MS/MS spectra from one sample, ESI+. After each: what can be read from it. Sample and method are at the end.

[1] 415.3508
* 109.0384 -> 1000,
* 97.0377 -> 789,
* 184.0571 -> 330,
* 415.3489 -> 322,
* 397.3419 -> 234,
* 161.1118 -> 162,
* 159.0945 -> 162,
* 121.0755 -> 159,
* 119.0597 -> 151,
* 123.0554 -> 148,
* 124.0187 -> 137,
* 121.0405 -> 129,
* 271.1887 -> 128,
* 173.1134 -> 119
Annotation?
Fragments with one fitting formula: 123.0554 C6H7N2O+, 121.0755 C7H9N2+. Observed at 7.9 min.

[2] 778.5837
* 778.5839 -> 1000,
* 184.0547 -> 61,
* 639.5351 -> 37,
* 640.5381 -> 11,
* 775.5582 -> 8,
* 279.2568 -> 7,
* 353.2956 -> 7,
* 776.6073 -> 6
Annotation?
Ion formula probably C43H81NNaO9+. This ion alone may not settle the call. Observed at 9.9 min.

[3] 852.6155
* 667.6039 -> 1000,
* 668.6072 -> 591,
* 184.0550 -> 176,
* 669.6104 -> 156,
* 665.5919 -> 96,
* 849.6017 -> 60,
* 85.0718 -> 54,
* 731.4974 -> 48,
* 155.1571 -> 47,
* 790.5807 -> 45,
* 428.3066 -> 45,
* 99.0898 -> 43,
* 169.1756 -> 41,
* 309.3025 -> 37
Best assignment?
Ion formula probably C48H87NO9P+. Observed at 7.8 min.
Peak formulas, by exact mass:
667.6039 = C45H79O3+

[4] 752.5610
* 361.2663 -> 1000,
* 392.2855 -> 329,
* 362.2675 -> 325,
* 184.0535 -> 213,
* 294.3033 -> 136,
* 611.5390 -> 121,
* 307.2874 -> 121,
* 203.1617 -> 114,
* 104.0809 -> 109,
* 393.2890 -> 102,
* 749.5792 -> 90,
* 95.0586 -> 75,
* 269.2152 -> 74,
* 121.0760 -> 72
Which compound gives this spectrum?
Neutral losses: C2H8NO4P to 611.5390. Fragments with one fitting formula: 121.0760 C7H9N2+. Observed at 7.8 min.

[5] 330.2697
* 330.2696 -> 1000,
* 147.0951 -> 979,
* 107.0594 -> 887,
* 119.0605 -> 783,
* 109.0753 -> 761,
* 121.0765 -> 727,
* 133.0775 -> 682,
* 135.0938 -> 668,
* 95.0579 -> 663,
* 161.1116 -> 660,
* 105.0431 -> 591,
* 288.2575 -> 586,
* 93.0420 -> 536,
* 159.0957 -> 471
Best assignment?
Neutral losses: C2H2O to 288.2575. Fragments with one fitting formula: 121.0765 C7H9N2+, 119.0605 C7H7N2+. Observed at 7.5 min.

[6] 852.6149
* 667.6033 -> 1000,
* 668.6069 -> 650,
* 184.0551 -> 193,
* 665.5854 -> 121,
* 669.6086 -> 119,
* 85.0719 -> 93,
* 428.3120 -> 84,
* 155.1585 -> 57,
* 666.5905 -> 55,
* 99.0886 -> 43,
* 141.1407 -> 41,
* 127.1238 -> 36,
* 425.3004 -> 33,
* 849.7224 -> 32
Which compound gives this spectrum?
Ion formula probably C48H87NO9P+. Observed at 8.5 min.
Peak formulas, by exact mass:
428.3120 = C20H47NO6P+
667.6033 = C45H79O3+

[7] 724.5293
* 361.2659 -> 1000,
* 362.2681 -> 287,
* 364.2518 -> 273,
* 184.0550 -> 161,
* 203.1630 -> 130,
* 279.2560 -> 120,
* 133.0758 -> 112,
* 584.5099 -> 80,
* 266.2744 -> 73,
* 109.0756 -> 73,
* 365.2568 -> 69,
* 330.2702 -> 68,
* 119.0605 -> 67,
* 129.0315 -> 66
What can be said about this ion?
Fragments with one fitting formula: 133.0758 C8H9N2+, 119.0605 C7H7N2+, 109.0756 C6H9N2+. Observed at 7.7 min.

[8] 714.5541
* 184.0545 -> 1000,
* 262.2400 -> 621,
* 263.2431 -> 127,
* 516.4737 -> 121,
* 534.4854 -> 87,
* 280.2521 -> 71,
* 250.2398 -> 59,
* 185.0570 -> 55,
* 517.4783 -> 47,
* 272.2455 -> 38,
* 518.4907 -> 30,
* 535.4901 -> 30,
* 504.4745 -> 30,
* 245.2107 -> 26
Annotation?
Ion formula probably C40H76NO9+. This scan alone may not settle the call. Much of the strong signal is not assigned to this ion. Observed at 9.0 min.

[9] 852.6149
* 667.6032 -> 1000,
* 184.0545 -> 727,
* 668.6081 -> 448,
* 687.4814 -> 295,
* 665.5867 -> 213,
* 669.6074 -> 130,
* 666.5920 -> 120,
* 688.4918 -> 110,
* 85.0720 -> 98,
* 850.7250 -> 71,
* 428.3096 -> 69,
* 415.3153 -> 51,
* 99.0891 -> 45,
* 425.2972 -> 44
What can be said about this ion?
Ion formula probably C48H87NO9P+. Observed at 9.0 min.
Peak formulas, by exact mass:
666.5920 = C45H78O3+•
667.6032 = C45H79O3+
688.4918 = C37H71NO8P+

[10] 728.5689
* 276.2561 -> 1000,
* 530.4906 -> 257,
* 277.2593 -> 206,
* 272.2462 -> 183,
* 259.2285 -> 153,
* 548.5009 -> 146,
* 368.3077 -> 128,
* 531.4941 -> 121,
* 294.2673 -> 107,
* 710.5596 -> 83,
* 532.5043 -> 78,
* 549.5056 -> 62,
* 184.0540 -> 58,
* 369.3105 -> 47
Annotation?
Ion formula probably C41H78NO9+. This scan alone may not settle the call. Observed at 9.2 min.

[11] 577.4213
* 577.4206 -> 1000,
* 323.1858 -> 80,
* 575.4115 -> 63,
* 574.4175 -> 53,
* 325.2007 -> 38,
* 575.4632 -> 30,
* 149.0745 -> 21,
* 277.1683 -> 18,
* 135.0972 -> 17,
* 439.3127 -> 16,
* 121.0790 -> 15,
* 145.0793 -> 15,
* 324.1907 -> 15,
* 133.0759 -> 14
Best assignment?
Fragments with one fitting formula: 133.0759 C8H9N2+. Observed at 9.8 min.

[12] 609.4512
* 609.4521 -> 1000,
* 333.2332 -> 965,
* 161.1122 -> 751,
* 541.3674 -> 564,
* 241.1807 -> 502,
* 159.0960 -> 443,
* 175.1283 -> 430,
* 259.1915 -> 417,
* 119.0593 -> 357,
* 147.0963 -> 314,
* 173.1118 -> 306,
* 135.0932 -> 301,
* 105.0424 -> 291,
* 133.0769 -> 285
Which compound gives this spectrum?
No annotation. Observed at 8.0 min.

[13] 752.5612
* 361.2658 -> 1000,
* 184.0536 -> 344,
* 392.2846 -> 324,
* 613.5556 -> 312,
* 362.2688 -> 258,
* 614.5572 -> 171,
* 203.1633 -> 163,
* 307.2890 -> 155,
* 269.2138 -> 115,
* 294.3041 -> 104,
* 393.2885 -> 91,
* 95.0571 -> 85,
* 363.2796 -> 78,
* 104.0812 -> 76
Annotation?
A weak lead: PE O-38:5, C43H78NO7P, [M+H]+. This scan alone may not settle the call. Observed at 8.4 min.
Peak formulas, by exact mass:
203.1633 = C11H23O3+
269.2138 = C19H27N+•
613.5556 = C41H73O3+

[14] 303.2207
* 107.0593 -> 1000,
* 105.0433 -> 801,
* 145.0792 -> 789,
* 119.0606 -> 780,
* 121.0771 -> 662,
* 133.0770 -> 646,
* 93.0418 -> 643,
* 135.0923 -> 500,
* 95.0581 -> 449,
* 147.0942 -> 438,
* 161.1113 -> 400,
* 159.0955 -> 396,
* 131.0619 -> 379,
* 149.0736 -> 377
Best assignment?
Not annotated. Observed at 8.1 min.

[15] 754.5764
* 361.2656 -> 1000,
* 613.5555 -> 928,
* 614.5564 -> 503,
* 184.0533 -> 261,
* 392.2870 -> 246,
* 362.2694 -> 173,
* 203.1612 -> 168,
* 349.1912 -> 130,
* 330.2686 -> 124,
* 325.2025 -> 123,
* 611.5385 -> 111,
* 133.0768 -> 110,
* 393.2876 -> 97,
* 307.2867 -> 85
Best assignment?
Ion formula probably C43H81NO7P+. Observed at 8.5 min.
Peak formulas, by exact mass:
611.5385 = C41H71O3+
613.5555 = C41H73O3+

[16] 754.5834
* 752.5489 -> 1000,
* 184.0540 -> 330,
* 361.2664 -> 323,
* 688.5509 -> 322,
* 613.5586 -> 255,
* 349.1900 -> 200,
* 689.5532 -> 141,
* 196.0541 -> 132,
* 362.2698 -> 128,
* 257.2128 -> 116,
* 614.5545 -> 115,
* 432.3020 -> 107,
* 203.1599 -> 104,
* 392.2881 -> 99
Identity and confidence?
Not annotated. Observed at 9.6 min.

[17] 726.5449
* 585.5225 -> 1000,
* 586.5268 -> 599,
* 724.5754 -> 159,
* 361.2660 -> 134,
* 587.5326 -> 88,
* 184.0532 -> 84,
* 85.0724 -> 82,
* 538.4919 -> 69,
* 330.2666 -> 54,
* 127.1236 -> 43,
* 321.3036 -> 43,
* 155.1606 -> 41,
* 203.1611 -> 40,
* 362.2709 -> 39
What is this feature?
Ion formula probably C41H77NO7P+. This scan alone may not settle the call. Observed at 8.6 min.
Peak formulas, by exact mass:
585.5225 = C39H69O3+

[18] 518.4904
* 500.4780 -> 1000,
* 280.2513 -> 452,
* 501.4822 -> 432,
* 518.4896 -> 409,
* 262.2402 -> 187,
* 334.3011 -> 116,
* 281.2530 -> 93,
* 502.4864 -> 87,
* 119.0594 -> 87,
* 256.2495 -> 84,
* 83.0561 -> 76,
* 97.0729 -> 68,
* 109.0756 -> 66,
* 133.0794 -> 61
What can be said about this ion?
Neutral losses: H2O to 500.4780. Fragments with one fitting formula: 109.0756 C6H9N2+. Observed at 8.9 min.

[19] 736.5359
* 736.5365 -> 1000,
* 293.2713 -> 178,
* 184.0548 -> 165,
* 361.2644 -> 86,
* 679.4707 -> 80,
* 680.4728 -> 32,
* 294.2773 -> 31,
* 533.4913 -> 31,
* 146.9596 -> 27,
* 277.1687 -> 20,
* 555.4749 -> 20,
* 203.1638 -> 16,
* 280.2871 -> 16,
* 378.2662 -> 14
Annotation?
Ion formula probably C40H75NNaO9+. This ion alone may not settle the call. Observed at 9.0 min.

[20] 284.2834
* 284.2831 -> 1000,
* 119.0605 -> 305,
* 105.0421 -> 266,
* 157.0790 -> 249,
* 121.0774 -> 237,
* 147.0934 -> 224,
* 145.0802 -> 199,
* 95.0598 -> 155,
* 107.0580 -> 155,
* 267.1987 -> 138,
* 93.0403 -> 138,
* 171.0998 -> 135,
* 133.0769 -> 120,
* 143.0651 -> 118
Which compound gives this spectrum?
No annotation. Observed at 7.8 min.

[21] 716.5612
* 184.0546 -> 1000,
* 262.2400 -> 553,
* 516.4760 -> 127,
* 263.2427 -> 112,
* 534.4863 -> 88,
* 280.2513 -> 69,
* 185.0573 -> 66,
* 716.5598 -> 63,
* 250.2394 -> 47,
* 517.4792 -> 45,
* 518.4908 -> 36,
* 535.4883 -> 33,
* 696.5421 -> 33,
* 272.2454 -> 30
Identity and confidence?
Ion formula probably C40H76NO9+. What was isolated is the M+2 isotope of that ion. Observed at 9.0 min.

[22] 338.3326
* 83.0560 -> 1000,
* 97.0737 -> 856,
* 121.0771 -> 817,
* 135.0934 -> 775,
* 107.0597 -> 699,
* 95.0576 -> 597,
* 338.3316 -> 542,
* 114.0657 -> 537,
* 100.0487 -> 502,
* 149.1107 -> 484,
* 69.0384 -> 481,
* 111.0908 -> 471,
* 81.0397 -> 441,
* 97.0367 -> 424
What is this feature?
Fragments with one fitting formula: 114.0657 C4H8N3O+. Observed at 8.7 min.

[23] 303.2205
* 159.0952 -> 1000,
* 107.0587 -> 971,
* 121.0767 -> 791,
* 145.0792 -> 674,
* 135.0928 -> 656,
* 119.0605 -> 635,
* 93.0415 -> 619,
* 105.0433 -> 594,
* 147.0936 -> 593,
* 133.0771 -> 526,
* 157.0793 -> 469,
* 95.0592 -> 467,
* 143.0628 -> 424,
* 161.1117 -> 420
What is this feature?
Not annotated. Observed at 8.8 min.

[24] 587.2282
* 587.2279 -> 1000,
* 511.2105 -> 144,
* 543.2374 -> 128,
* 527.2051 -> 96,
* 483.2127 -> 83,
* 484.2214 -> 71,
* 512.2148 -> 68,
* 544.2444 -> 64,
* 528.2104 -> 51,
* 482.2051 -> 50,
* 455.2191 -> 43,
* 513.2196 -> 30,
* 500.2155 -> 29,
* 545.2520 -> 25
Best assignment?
Neutral losses: CO2 to 543.2374, C2H4O2 to 527.2051. Observed at 7.6 min.

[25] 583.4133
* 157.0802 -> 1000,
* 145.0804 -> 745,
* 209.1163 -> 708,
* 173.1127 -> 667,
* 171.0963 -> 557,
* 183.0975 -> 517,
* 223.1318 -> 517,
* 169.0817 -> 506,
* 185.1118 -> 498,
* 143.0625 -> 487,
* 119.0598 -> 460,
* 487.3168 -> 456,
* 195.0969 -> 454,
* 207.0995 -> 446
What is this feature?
Fragments with one fitting formula: 119.0598 C7H7N2+. Observed at 8.4 min.

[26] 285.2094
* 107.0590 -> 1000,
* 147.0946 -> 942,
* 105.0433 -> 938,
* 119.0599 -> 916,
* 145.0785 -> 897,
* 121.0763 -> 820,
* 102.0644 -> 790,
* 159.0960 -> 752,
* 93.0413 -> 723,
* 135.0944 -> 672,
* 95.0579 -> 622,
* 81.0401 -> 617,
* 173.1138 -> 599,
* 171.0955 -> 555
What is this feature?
Fragments with one fitting formula: 121.0763 C7H9N2+. Observed at 7.8 min.

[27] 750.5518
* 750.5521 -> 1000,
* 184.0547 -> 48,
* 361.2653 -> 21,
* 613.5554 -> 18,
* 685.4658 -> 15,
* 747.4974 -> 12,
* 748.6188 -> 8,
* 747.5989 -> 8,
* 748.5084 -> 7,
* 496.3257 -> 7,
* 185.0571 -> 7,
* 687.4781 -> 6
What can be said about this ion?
Ion formula probably C41H77NNaO9+. This ion alone may not settle the call. Observed at 9.2 min.

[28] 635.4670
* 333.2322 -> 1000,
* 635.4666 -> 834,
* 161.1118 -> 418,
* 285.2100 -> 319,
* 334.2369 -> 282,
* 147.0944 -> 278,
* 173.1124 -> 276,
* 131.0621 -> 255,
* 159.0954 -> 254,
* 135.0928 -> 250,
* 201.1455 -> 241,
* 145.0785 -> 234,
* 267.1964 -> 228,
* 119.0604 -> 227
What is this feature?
Fragments with one fitting formula: 119.0604 C7H7N2+. Observed at 8.2 min.

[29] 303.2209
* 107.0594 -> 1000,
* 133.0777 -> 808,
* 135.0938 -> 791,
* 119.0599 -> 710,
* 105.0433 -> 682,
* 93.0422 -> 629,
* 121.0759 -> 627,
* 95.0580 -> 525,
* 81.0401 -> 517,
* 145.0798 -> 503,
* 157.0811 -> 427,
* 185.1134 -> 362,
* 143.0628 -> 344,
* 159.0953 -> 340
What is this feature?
Not annotated. Observed at 9.4 min.

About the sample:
Sample origin: Sarcophyton glaucum
Acquired on: maXis
Sample metadata: material: soft coral tissue, dried; genotype: clade F; method: C18 reverse phase, ESI positive, maXis; latitude and longitude as deposited: 7.70 N, 134.56 E; extract: dichloromethane-methanol (1:1)
Study: Sarcophyton coral samples from Palau
Keywords: coral
MassIVE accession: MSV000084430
